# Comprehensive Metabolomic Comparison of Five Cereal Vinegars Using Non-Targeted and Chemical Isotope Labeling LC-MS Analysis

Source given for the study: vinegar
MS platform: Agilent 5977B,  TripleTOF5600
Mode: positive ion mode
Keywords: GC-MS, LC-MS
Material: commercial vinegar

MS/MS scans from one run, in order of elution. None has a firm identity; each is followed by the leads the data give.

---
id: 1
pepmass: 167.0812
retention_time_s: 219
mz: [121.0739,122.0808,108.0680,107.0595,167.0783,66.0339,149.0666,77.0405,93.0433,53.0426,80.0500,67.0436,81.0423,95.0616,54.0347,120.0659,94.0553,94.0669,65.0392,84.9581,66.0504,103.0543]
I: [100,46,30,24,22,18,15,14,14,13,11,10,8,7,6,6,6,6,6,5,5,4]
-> Ion formula probably C8H11N2O2+. This spectrum alone may not be enough to confirm it.

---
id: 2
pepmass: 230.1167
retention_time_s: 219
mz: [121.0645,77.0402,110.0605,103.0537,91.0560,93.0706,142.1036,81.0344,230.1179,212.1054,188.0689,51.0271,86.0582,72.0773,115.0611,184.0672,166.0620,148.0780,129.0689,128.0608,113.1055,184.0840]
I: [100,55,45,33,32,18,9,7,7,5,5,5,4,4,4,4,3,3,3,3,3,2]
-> Low-mass fragments fit 93.0706 C7H9+, 81.0344 C5H5O+. No formula scored well. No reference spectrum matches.

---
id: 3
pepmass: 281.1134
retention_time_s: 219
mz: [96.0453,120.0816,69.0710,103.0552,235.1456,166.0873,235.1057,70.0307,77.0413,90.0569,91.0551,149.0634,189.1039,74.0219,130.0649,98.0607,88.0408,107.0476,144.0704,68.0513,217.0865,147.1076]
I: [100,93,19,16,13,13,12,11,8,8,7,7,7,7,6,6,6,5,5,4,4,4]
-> [M+H]+ of C13H16N2O5; probably Asp-Phe, NC(CC(=O)O)C(=O)NC(Cc1ccccc1)C(=O)O or a near isomer.
Ranked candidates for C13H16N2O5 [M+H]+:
- Asp-Phe, NC(CC(=O)O)C(=O)NC(Cc1ccccc1)C(=O)O: 45%
- beta-aspartyl-phenylalanine, NC(CC(=O)NC(Cc1ccccc1)C(=O)O)C(=O)O: 15%
- something else: 40%
Assigned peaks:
- 189.1039 = C11H13N2O+ (loss of C2H4O4)
- 166.0873 = C9H12NO2+ (loss of C4H5NO3)
- 130.0649 = C9H8N+ (loss of C4H9NO5)
- 120.0816 = C8H10N+ (loss of C5H7NO5)
- 103.0552 = C8H7+ (loss of C5H10N2O5)
- 98.0607 = C5H8NO+ (loss of C8H9NO4)
- 96.0453 = C5H6NO+ (loss of C8H11NO4)
- 91.0551 = C7H7+ (loss of C6H10N2O5)
- 69.0710 = C5H9+

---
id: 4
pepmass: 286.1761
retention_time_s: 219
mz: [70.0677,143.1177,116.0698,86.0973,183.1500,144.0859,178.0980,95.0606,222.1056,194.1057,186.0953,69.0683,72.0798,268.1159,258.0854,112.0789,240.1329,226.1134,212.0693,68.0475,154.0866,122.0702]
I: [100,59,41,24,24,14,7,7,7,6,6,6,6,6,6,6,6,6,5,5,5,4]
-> Ion C13H24N3O4+, likely [M+H]+ of C13H23N3O4; structure open. Likely class: Carboxylic acids and derivatives.
Ranked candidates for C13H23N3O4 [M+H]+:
- CC(C)CC(N)C(=O)NCC(=O)N1CCCC1C(=O)O: 13%
- Gly-Leu-Pro, CC(C)CC(NC(=O)CN)C(=O)N1CCCC1C(=O)O: 10%
- Pro-Gly-Ile, CCC(C)C(NC(=O)CNC(=O)C1CCCN1)C(=O)O: 8%
- Gly-Ile-Pro, CCC(C)C(NC(=O)CN)C(=O)N1CCCC1C(=O)O: 7%
- Pro-Ile-Gly, CCC(C)C(NC(=O)C1CCCN1)C(=O)NCC(=O)O: 5%
- something else: 57%
Assigned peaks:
- 183.1500 = C10H19N2O+ (loss of C3H5NO3)
- 154.0866 = C8H12NO2+ (loss of C5H12N2O2)
- 143.1177 = C7H15N2O+ (loss of C6H9NO3)
- 116.0698 = C5H10NO2+ (loss of C8H14N2O2)
- 95.0606 = C5H7N2+ (loss of C8H17NO4)
- 86.0973 = C5H12N+
- 72.0798 = C4H10N+

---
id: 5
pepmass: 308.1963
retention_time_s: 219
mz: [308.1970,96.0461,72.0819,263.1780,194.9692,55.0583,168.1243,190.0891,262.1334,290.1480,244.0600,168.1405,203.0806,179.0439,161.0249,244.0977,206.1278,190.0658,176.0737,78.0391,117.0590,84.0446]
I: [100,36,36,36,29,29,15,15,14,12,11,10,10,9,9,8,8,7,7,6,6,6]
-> Low-mass fragments fit 84.0446 C4H6NO+, 72.0819 C4H10N+. No formula scored well. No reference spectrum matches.

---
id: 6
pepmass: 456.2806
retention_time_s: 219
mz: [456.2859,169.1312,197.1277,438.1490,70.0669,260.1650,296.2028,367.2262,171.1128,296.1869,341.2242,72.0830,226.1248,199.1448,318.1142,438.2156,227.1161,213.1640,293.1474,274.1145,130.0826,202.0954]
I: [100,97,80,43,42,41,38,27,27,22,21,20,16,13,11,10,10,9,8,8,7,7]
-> Ion C21H38N5O6+, likely [M+H]+ of C21H37N5O6; structure open. Likely class: Polypeptides. A better scan would help confirm this.
Assigned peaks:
- 456.2859 = C21H38N5O6+ precursor
- 367.2262 = C19H31N2O5+ (loss of C2H7N3O)
- 341.2242 = C19H27N5O+•
- 296.1869 = C16H26NO4+ (loss of C5H12N4O2)
- 293.1474 = C10H21N4O6+ (loss of C11H17N)
- 274.1145 = C9H16N5O5+ (loss of C12H22O)
- 260.1650 = C16H22NO2+ (loss of C5H16N4O4)
- 226.1248 = C15H16NO+
- 213.1640 = C16H21+
- 199.1448 = C10H19N2O2+
- 171.1128 = C8H15N2O2+

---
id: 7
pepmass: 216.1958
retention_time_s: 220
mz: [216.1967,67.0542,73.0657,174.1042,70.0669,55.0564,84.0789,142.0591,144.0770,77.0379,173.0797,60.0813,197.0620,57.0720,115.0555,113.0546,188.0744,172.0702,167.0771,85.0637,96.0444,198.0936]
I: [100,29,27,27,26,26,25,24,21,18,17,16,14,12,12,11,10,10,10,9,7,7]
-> Ion formula C12H26NO2+; adduct and structure open.

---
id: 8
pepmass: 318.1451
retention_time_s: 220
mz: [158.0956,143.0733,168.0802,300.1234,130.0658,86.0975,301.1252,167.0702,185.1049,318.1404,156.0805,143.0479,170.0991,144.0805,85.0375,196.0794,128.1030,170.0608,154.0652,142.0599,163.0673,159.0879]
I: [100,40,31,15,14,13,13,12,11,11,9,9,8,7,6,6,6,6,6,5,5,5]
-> Ion C16H20N3O4+, likely [M+H]+ of C16H19N3O4; structure open.
